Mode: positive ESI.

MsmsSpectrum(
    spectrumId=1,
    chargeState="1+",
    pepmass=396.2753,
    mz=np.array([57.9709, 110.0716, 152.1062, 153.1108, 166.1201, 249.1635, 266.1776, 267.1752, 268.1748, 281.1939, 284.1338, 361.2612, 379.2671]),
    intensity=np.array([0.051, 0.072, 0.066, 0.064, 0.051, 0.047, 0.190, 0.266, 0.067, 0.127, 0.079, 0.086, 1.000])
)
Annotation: Tentative composition C22H38NO5+. A better scan would help confirm this. Much of the strong signal is not assigned to this ion. RT = 438 s Collision energy 32.

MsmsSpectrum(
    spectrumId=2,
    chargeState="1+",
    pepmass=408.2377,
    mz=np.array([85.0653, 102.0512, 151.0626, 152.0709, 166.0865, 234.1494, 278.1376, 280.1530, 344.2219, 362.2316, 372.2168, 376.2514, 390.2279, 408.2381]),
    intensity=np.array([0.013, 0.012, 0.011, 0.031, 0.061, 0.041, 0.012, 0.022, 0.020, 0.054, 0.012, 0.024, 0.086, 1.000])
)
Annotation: C22H34NO6+; most likely C22H33NO6 as [M+H]+. No structure assigned. Estimated probability 0.73. RT = 438 s Collision energy 32.
Annotated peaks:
  85.0653 = C5H9O+
  151.0626 = C8H9NO2+•
  152.0709 = C8H10NO2+
  166.0865 = C9H12NO2+
  234.1494 = C14H20NO2+
  344.2219 = C21H30NO3+ loss of CH2O2 + H2O
  362.2316 = C21H32NO4+ loss of CH2O2
  372.2168 = C22H30NO4+ loss of 2 H2O
  390.2279 = C22H32NO5+ loss of H2O
  408.2381 = C22H34NO6+ (precursor)

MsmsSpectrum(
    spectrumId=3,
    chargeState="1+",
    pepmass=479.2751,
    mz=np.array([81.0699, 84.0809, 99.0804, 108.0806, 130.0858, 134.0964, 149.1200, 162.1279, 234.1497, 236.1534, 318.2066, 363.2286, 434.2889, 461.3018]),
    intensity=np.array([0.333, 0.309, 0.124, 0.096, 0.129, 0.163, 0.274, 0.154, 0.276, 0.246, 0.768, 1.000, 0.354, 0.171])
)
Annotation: Tentative composition C25H39N2O7+. A better scan would help confirm this. Estimated probability 0.79. The spectrum may be mixed. RT = 439 s Collision energy 32.
Annotated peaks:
  81.0699 = C6H9+
  84.0809 = C5H10N+
  99.0804 = C6H11O+
  108.0806 = C7H10N+
  130.0858 = C6H12NO2+
  134.0964 = C9H12N+
  149.1200 = C10H15N+•
  162.1279 = C11H16N+
  234.1497 = C14H20NO2+
  318.2066 = C19H28NO3+
  363.2286 = C20H31N2O4+

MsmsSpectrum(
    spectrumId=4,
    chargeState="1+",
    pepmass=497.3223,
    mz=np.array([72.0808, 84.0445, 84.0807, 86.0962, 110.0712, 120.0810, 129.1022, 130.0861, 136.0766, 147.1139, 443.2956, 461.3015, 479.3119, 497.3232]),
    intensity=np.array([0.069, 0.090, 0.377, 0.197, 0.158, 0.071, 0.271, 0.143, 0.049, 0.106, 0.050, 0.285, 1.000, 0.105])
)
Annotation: Tentative composition C26H45N2O7+. This ion alone may not settle the call. Estimated probability 0.59. RT = 440 s Collision energy 32.
Annotated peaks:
  72.0808 = C4H10N+
  84.0445 = C4H6NO+
  84.0807 = C5H10N+
  86.0962 = C5H12N+
  120.0810 = C8H10N+
  129.1022 = C6H13N2O+
  130.0861 = C6H12NO2+
  136.0766 = C8H10NO+
  147.1139 = C6H15N2O2+
  461.3015 = C26H41N2O5+ loss of 2 H2O
  479.3119 = C26H43N2O6+ loss of H2O
  497.3232 = C26H45N2O7+ (precursor)

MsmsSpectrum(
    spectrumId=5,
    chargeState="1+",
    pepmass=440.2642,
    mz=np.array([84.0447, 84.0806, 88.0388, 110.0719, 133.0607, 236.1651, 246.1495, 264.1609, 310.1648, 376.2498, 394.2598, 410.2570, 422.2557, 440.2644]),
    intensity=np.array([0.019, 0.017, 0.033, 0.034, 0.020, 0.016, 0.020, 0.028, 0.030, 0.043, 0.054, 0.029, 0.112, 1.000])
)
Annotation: Tentative composition C23H38NO7+. Estimated probability 0.63. RT = 442 s Collision energy 32.
Annotated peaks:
  84.0447 = C4H6NO+
  84.0806 = C5H10N+
  88.0388 = C3H6NO2+
  236.1651 = C14H22NO2+
  246.1495 = C15H20NO2+
  310.1648 = C16H24NO5+
  376.2498 = C22H34NO4+ loss of CH2O2 + H2O
  394.2598 = C22H36NO5+ loss of CH2O2
  440.2644 = C23H38NO7+ (precursor)

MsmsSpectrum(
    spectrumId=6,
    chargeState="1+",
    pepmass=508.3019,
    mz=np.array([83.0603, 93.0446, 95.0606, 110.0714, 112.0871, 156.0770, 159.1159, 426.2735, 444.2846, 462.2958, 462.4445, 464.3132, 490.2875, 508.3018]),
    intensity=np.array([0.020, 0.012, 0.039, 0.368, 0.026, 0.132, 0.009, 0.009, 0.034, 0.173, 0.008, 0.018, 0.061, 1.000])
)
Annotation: Tentative composition C26H42N3O7+. Estimated probability 0.75. RT = 442 s Collision energy 32.
Annotated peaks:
  83.0603 = C4H7N2+
  95.0606 = C5H7N2+
  110.0714 = C5H8N3+
  112.0871 = C5H10N3+
  156.0770 = C6H10N3O2+
  444.2846 = C25H38N3O4+ loss of CH2O2 + H2O
  462.2958 = C25H40N3O5+ loss of CH2O2
  464.3132 = C25H42N3O5+ loss of CO2
  508.3018 = C26H42N3O7+ (precursor)

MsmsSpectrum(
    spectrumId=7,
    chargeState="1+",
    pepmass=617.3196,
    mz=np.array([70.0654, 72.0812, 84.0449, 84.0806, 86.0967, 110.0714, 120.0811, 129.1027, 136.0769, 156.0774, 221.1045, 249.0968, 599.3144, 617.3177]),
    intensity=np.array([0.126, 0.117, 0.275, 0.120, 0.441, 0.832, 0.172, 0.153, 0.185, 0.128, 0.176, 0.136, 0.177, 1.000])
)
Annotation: Fragments with one fitting formula: 129.1027 C6H13N2O+, 120.0811 C8H10N+, 110.0714 C5H8N3+, 86.0967 C5H12N+, 84.0806 C5H10N+, 84.0449 C4H6NO+, 72.0812 C4H10N+, 70.0654 C4H8N+. RT = 443 s Collision energy 32.

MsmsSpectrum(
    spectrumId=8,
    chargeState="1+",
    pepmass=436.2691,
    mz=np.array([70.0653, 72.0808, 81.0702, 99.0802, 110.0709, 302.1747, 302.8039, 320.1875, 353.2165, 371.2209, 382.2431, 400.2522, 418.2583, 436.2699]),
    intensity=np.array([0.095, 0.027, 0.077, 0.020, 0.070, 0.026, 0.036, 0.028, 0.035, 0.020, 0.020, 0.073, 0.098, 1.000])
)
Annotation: Tentative composition C24H38NO6+. A better scan would help confirm this. Estimated probability 0.81. RT = 443 s Collision energy 32.
Annotated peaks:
  70.0653 = C4H8N+
  72.0808 = C4H10N+
  81.0702 = C6H9+
  99.0802 = C6H11O+
  302.1747 = C18H24NO3+
  371.2209 = C23H31O4+ loss of CH7NO2
  418.2583 = C24H36NO5+ loss of H2O
  436.2699 = C24H38NO6+ (precursor)
Ranked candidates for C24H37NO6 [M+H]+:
  COc1ccccc1CCC(O)CCC1C(=NO)CC(O)C1CCCCCCC(=O)O: 8%
  COc1ccccc1CCC(O)CCC1C(N=O)CC(O)C1CCCCCCC(=O)O: 4%
  CCOC(=O)C12CCCC34C5CCC6(O)OC(CO)CC(CCC13O)(C56)C4N(CC)C2: 4%
  something else: 84%

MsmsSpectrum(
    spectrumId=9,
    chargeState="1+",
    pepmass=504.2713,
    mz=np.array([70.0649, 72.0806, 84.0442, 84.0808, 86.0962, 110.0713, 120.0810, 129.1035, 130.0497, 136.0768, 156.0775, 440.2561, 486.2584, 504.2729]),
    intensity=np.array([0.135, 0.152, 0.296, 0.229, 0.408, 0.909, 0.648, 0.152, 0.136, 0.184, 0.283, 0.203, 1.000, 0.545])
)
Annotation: C26H38N3O7+; most likely C26H37N3O7 as [M+H]+. No structure assigned. Estimated probability 0.70. RT = 444 s Collision energy 32.
Annotated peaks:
  70.0649 = C4H8N+
  72.0806 = C4H10N+
  84.0442 = C4H6NO+
  84.0808 = C5H10N+
  86.0962 = C5H12N+
  110.0713 = C5H8N3+
  120.0810 = C8H10N+
  130.0497 = C5H8NO3+
  156.0775 = C6H10N3O2+
  440.2561 = C25H34N3O4+ loss of CH2O2 + H2O
  486.2584 = C26H36N3O6+ loss of H2O
  504.2729 = C26H38N3O7+ (precursor)

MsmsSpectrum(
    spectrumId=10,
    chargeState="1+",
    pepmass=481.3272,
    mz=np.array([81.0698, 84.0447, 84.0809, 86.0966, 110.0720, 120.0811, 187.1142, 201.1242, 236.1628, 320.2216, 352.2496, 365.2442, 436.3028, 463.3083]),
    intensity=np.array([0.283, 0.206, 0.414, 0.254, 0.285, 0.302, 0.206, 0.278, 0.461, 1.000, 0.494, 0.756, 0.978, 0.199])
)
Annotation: Fragments with one fitting formula: 120.0811 C8H10N+, 86.0966 C5H12N+, 84.0809 C5H10N+, 84.0447 C4H6NO+, 81.0698 C6H9+. RT = 444 s Collision energy 32.

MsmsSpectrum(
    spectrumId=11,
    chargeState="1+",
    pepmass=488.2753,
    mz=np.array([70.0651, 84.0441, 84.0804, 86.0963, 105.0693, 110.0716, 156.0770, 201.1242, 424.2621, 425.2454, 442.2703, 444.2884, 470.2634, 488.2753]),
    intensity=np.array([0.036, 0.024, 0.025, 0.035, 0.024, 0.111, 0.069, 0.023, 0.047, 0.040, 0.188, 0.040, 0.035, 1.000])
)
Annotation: Tentative composition C26H38N3O6+. Estimated probability 0.63. RT = 445 s Collision energy 32.
Annotated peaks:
  70.0651 = C4H8N+
  84.0441 = C4H6NO+
  84.0804 = C5H10N+
  86.0963 = C5H12N+
  105.0693 = C8H9+
  110.0716 = C5H8N3+
  156.0770 = C6H10N3O2+
  201.1242 = C9H17N2O3+
  442.2703 = C25H36N3O4+ loss of CH2O2
  488.2753 = C26H38N3O6+ (precursor)

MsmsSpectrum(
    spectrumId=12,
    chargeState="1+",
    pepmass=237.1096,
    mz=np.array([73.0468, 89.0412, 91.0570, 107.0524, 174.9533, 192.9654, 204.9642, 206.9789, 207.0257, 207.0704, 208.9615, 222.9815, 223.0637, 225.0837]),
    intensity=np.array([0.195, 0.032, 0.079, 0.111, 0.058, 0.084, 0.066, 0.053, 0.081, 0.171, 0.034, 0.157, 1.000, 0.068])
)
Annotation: Likely siloxane background ion. Estimated probability 0.95. The spectrum may be mixed. RT = 445 s Collision energy 32.

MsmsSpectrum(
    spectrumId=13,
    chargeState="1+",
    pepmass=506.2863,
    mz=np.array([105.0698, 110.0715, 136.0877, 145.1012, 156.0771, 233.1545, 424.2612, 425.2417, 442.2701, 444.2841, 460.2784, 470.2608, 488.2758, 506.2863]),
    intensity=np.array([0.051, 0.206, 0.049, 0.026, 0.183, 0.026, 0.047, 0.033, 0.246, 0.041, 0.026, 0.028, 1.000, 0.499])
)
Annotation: C26H40N3O7+; most likely C26H39N3O7 as [M+H]+. No structure assigned. Estimated probability 0.80. RT = 445 s Collision energy 32.
Annotated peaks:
  105.0698 = C8H9+
  110.0715 = C5H8N3+
  136.0877 = C7H10N3+
  156.0771 = C6H10N3O2+
  424.2612 = C25H34N3O3+ loss of CH6O4
  442.2701 = C25H36N3O4+ loss of CH2O2 + H2O
  488.2758 = C26H38N3O6+ loss of H2O
  506.2863 = C26H40N3O7+ (precursor)

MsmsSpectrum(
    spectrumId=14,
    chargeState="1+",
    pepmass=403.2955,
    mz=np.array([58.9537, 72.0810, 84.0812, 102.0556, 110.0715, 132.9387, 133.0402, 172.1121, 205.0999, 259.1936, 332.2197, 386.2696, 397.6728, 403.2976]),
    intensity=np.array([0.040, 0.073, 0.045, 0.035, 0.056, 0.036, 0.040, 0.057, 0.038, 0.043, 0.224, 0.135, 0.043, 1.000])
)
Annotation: Tentative composition C24H39N2O3+. A better scan would help confirm this. RT = 446 s Collision energy 32.

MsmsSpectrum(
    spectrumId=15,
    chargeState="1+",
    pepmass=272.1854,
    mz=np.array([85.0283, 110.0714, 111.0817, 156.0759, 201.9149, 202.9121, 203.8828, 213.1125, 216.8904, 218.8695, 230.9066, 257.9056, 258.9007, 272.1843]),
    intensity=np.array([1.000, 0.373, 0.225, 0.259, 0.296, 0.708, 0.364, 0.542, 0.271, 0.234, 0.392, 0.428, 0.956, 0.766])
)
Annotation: Composition C14H26NO4+; not identified further. A better scan would help confirm this. Much of the strong signal is not assigned to this ion. The spectrum may be mixed. RT = 446 s Collision energy 32.

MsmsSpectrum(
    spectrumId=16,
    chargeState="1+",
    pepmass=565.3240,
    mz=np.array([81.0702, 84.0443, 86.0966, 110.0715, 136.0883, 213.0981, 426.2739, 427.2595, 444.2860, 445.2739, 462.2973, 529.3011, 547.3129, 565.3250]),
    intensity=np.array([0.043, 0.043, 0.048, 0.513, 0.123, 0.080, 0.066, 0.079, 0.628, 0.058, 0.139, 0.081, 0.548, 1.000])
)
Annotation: Tentative composition C28H45N4O8+. Estimated probability 0.63. RT = 446 s Collision energy 32.
Annotated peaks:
  81.0702 = C6H9+
  84.0443 = C4H6NO+
  86.0966 = C5H12N+
  110.0715 = C5H8N3+
  136.0883 = C9H12O+•
  213.0981 = C8H13N4O3+
  426.2739 = C25H36N3O3+
  427.2595 = C25H35N2O4+
  444.2860 = C25H38N3O4+
  462.2973 = C25H40N3O5+
  529.3011 = C28H41N4O6+ loss of 2 H2O
  547.3129 = C28H43N4O7+ loss of H2O
  565.3250 = C28H45N4O8+ (precursor)

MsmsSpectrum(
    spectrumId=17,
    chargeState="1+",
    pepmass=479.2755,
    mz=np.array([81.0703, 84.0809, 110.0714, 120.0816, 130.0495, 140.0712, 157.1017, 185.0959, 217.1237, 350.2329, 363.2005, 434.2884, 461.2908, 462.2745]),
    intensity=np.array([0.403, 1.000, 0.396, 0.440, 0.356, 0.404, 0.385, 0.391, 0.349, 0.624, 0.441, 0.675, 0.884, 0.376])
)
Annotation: Tentative composition C25H39N2O7+. A better scan would help confirm this. Estimated probability 0.79. The spectrum may be mixed. RT = 448 s Collision energy 32.
Annotated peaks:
  81.0703 = C6H9+
  84.0809 = C5H10N+
  120.0816 = C8H10N+
  130.0495 = C5H8NO3+
  140.0712 = C7H10NO2+
  157.1017 = C12H13+
  185.0959 = C13H13O+
  350.2329 = C20H32NO4+

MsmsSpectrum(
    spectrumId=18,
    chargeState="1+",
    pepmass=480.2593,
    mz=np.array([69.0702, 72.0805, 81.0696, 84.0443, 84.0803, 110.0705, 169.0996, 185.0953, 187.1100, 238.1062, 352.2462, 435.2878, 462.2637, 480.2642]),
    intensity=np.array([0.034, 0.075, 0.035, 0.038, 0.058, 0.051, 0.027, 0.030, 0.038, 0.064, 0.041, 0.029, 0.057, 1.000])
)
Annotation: Fragments with one fitting formula: 84.0803 C5H10N+, 84.0443 C4H6NO+, 81.0696 C6H9+, 72.0805 C4H10N+, 69.0702 C5H9+. RT = 448 s Collision energy 32.

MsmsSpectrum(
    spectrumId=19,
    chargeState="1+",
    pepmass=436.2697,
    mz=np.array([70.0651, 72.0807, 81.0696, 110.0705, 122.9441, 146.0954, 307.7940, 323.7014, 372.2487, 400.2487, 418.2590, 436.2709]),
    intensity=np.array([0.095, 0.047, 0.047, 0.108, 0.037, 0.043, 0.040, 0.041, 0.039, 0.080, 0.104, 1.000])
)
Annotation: Composition C24H38NO6+; not identified further. A better scan would help confirm this. Estimated probability 0.97. RT = 448 s Collision energy 32.
Annotated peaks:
  70.0651 = C4H8N+
  72.0807 = C4H10N+
  81.0696 = C6H9+
  400.2487 = C24H34NO4+ loss of 2 H2O
  418.2590 = C24H36NO5+ loss of H2O
  436.2709 = C24H38NO6+ (precursor)

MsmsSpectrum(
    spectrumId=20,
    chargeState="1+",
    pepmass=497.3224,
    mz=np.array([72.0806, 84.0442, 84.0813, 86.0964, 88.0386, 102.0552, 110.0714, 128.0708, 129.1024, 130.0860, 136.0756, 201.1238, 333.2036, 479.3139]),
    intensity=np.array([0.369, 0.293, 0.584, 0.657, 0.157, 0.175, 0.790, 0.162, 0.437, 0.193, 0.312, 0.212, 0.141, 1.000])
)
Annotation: Tentative composition C26H45N2O7+. This ion alone may not settle the call. Estimated probability 0.82. RT = 449 s Collision energy 32.
Annotated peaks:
  72.0806 = C4H10N+
  84.0442 = C4H6NO+
  84.0813 = C5H10N+
  86.0964 = C5H12N+
  88.0386 = C3H6NO2+
  102.0552 = C4H8NO2+
  128.0708 = C6H10NO2+
  129.1024 = C6H13N2O+
  130.0860 = C6H12NO2+
  136.0756 = C8H10NO+
  201.1238 = C9H17N2O3+

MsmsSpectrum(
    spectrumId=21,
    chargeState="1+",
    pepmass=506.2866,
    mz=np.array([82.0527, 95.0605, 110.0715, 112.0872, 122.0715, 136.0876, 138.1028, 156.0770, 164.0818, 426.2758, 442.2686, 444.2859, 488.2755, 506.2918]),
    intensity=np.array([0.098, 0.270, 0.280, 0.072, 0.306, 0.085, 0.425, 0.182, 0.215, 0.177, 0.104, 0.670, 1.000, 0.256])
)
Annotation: C26H40N3O7+; most likely C26H39N3O7 as [M+H]+. No structure assigned. Estimated probability 0.77. RT = 449 s Collision energy 32.
Annotated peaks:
  95.0605 = C5H7N2+
  110.0715 = C5H8N3+
  112.0872 = C5H10N3+
  122.0715 = C6H8N3+
  136.0876 = C7H10N3+
  138.1028 = C7H12N3+
  156.0770 = C6H10N3O2+
  164.0818 = C8H10N3O+
  426.2758 = C25H36N3O3+ loss of CH4O4
  442.2686 = C22H38N2O7+•
  444.2859 = C25H38N3O4+ loss of CH2O3
  488.2755 = C26H38N3O6+ loss of H2O
  506.2918 = C26H40N3O7+ (precursor)

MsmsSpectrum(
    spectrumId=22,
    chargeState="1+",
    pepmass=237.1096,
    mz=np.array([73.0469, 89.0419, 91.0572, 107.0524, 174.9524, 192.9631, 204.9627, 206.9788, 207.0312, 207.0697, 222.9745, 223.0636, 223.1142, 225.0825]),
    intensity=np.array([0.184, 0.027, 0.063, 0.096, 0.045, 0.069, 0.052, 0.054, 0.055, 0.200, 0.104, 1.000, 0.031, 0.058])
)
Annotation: Likely siloxane background ion. Estimated probability 0.95. The spectrum may be mixed. RT = 450 s Collision energy 32.

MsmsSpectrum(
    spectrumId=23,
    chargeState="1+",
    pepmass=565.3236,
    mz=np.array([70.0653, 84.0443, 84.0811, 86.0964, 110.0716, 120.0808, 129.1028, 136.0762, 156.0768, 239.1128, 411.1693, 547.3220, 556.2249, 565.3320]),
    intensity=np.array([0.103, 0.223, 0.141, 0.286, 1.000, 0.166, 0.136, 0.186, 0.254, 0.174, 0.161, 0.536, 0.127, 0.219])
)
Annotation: Fragments with one fitting formula: 156.0768 C6H10N3O2+, 136.0762 C8H10NO+, 129.1028 C6H13N2O+, 120.0808 C8H10N+, 110.0716 C5H8N3+, 86.0964 C5H12N+, 84.0811 C5H10N+, 84.0443 C4H6NO+, 70.0653 C4H8N+. The spectrum may be mixed. RT = 450 s Collision energy 32.

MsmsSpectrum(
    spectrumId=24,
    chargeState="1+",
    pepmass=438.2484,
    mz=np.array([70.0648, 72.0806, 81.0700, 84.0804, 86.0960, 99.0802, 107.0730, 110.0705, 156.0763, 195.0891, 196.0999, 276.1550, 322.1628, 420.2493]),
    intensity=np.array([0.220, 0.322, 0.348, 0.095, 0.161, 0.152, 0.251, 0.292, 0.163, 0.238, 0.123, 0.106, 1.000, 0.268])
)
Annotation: Fragments with one fitting formula: 156.0763 C6H10N3O2+, 99.0802 C6H11O+, 86.0960 C5H12N+, 84.0804 C5H10N+, 81.0700 C6H9+, 72.0806 C4H10N+, 70.0648 C4H8N+. The spectrum may be mixed. RT = 450 s Collision energy 32.

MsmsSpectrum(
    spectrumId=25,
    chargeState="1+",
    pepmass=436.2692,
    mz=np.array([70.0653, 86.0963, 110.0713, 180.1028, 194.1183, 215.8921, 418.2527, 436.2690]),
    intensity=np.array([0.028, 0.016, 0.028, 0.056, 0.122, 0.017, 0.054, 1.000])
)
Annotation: Composition C24H38NO6+; not identified further. A better scan would help confirm this. Estimated probability 0.97. RT = 453 s Collision energy 32.
Annotated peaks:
  70.0653 = C4H8N+
  86.0963 = C5H12N+
  180.1028 = C10H14NO2+
  194.1183 = C11H16NO2+
  436.2690 = C24H38NO6+ (precursor)

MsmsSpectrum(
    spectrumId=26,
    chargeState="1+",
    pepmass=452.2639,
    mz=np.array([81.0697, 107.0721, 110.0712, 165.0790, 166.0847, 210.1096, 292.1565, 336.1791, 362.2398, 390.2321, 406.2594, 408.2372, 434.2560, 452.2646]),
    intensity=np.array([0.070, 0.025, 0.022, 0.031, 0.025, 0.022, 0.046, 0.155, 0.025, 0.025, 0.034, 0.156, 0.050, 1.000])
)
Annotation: Tentative composition C24H38NO7+. Estimated probability 0.81. RT = 453 s Collision energy 32.
Annotated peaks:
  81.0697 = C6H9+
  107.0721 = C7H9N+•
  165.0790 = C9H11NO2+•
  406.2594 = C23H36NO5+ loss of CH2O2
  408.2372 = C22H34NO6+ loss of C2H4O
  452.2646 = C24H38NO7+ (precursor)

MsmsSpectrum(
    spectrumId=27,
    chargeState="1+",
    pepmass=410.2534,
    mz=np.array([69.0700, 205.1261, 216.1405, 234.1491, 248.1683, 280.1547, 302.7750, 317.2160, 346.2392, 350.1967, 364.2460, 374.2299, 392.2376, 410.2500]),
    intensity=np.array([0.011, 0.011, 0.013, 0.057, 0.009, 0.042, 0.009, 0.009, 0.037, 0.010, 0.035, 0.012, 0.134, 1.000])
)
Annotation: Fragments with one fitting formula: 69.0700 C5H9+. RT = 453 s Collision energy 32.

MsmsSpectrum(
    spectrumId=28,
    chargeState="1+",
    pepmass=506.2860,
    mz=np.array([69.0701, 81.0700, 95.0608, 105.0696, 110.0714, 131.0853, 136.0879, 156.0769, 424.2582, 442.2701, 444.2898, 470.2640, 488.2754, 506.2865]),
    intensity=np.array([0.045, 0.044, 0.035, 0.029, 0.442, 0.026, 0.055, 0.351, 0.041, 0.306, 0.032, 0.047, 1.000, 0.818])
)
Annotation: C26H40N3O7+; most likely C26H39N3O7 as [M+H]+. No structure assigned. Estimated probability 0.81. RT = 454 s Collision energy 32.
Annotated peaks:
  69.0701 = C5H9+
  81.0700 = C6H9+
  110.0714 = C5H8N3+
  136.0879 = C7H10N3+
  156.0769 = C6H10N3O2+
  424.2582 = C25H34N3O3+ loss of CH6O4
  442.2701 = C25H36N3O4+ loss of CH2O2 + H2O
  470.2640 = C26H36N3O5+ loss of 2 H2O
  488.2754 = C26H38N3O6+ loss of H2O
  506.2865 = C26H40N3O7+ (precursor)

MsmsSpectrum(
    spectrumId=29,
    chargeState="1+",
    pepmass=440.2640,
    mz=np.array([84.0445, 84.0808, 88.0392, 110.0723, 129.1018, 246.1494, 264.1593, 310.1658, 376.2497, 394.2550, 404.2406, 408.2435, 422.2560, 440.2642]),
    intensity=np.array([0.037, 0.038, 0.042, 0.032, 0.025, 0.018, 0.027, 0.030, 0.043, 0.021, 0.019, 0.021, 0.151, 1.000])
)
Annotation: Tentative composition C23H38NO7+. Estimated probability 0.63. RT = 454 s Collision energy 32.
Annotated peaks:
  84.0445 = C4H6NO+
  84.0808 = C5H10N+
  88.0392 = C3H6NO2+
  246.1494 = C15H20NO2+
  264.1593 = C15H22NO3+
  310.1658 = C16H24NO5+
  376.2497 = C22H34NO4+ loss of CH2O2 + H2O
  440.2642 = C23H38NO7+ (precursor)

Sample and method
Organism: Homo sapiens
Acquired on: Thermo Q Exactive HF-X Orbitrap
Preparation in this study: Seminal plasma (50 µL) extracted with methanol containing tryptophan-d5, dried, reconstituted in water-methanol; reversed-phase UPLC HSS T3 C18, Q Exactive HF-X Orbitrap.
Clinical group: normal semen quality
Material: seminal plasma
Birth outcome: Not-live birth
This injection: chromatography: Reversed phase; Acquity UPLC HSS T3 C18 (100 x 2.1mm, 1.8um); seminal quality: NSQ
Project: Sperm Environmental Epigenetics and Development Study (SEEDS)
